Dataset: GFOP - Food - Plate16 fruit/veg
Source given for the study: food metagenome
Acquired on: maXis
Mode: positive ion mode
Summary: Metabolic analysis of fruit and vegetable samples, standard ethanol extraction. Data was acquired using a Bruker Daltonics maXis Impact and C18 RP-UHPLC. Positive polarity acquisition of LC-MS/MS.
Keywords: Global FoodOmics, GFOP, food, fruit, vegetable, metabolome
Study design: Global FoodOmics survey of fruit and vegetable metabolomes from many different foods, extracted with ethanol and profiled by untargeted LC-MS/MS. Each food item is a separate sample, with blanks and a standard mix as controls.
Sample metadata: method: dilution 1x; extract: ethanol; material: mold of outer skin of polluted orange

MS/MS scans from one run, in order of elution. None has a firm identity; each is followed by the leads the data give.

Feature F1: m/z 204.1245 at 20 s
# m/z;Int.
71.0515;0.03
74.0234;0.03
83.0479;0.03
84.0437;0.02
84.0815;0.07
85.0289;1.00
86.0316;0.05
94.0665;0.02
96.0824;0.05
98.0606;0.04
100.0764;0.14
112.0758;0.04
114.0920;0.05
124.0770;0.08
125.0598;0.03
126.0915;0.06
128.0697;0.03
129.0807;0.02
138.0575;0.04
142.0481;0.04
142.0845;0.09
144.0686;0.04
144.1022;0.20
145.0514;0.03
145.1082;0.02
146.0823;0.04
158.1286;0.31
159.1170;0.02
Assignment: Losses from the precursor: C2H4O2 to 144.1022. Low-mass fragments fit 144.1022 C7H14NO2+, 126.0915 C7H12NO+, 85.0289 C4H5O2+. No confident formula. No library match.

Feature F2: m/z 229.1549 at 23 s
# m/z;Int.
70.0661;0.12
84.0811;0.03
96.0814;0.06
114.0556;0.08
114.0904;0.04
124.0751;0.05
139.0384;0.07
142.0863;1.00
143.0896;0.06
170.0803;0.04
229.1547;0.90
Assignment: Tentatively Tmap, CC(C(=O)N1CCCC1C(=O)[O-])[N+](C)(C)C (C11H21N2O3, [M]+). Estimated probability 0.68.
Annotated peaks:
- 70.0661 = C4H8N+
- 96.0814 = C6H10N+
- 114.0556 = C5H8NO2+
- 124.0751 = C7H10NO+
- 142.0863 = C7H12NO2+ loss of C4H9NO
- 229.1547 = C11H21N2O3+ (precursor)
Chance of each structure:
- Tmap, CC(C(=O)N1CCCC1C(=O)[O-])[N+](C)(C)C as [M]+: 0.68
- C[N+](C)(C)CCC(=O)N1CCCC1C(=O)O as [M]+ (in silico): 0.03
- none of these: 0.29

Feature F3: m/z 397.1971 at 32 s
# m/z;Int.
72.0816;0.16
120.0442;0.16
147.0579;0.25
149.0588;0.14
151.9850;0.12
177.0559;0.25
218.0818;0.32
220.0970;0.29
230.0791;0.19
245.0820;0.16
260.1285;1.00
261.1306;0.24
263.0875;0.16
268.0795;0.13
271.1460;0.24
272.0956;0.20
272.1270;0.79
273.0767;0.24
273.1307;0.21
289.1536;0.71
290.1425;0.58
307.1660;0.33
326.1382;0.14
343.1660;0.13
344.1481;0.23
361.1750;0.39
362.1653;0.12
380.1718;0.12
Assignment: Best ion formula, uncertain: C19H29N2O7+.

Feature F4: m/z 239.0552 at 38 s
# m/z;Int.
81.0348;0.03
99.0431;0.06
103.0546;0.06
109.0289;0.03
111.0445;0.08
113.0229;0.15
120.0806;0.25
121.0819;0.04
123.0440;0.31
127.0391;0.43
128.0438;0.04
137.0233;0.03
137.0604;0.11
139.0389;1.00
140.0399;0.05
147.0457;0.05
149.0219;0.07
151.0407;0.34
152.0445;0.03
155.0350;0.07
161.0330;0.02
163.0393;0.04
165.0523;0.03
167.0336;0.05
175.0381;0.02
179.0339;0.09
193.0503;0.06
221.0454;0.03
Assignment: Low-mass fragments fit 139.0389 C7H7O3+, 127.0391 C6H7O3+, 123.0440 C7H7O2+, 113.0229 C5H5O3+, 111.0445 C6H7O2+, 103.0546 C8H7+. No confident formula. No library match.

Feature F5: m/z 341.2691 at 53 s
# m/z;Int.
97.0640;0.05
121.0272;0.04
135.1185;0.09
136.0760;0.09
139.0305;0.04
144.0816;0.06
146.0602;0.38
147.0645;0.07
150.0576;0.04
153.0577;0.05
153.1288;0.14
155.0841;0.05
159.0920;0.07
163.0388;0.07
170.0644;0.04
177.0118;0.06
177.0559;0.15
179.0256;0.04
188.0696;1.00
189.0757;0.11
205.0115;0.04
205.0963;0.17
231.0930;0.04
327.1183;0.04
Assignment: The ion is C20H37O4+. This scan alone may not settle the call. Much of the strong signal is not assigned to this ion.

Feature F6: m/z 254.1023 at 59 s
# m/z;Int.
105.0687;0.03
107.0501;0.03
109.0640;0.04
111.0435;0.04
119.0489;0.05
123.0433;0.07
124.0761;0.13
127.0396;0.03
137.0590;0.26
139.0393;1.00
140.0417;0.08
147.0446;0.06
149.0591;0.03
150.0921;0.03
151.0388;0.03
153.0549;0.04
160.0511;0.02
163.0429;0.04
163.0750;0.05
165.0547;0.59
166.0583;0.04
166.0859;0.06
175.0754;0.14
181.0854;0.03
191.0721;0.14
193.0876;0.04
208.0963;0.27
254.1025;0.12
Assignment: Ion C12H16NO5+, likely [M+H]+ of C12H15NO5; structure open. Estimated probability 0.76.
Annotated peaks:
- 109.0640 = C7H9O+
- 119.0489 = C8H7O+
- 123.0433 = C7H7O2+
- 124.0761 = C7H10NO+
- 137.0590 = C8H9O2+
- 139.0393 = C7H7O3+
- 147.0446 = C9H7O2+
- 163.0750 = C10H11O2+ loss of C2H5NO3
- 165.0547 = C9H9O3+ loss of C3H7NO2
- 166.0859 = C9H12NO2+ loss of C3H4O3
- 175.0754 = C11H11O2+ loss of CH5NO3
- 208.0963 = C11H14NO3+ loss of CH2O2
- 254.1025 = C12H16NO5+ (precursor)
Chance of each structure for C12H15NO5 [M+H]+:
- O=C(O)C1CCCC(c2c(O)cc(O)cc2O)N1 (in silico): 0.17
- none of these: 0.83

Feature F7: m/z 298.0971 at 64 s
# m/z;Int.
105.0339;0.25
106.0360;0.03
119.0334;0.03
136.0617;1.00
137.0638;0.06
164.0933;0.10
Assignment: [M+H]+ of C11H15N5O3S, probably 5'-methylthioadenosine, CSCC1OC(n2cnc3c(N)ncnc32)C(O)C1O. Estimated probability 0.78.
Annotated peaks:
- 105.0339 = C7H5O+
- 136.0617 = C5H6N5+ protonated adenine
- 164.0933 = C7H10N5+
Chance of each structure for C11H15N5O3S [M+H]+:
- 5'-methylthioadenosine, CSCC1OC(n2cnc3c(N)ncnc32)C(O)C1O: 0.78
- none of these: 0.22

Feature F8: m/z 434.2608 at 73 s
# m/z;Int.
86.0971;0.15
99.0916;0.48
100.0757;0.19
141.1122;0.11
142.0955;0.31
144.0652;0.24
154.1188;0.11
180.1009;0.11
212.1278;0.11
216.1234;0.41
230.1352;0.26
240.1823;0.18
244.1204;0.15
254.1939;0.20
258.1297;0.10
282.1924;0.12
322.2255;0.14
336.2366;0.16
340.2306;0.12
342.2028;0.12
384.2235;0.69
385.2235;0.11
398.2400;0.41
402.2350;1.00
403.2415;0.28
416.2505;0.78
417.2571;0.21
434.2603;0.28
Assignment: Losses from the precursor: H2O to 416.2505, CH4O to 402.2350, 2 H2O to 398.2400. Low-mass fragments fit 144.0652 C6H10NO3+, 100.0757 C5H10NO+, 99.0916 C5H11N2+. Candidate ion formulas, none certain: C18H36N5O7+ (75% of fragment height). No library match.
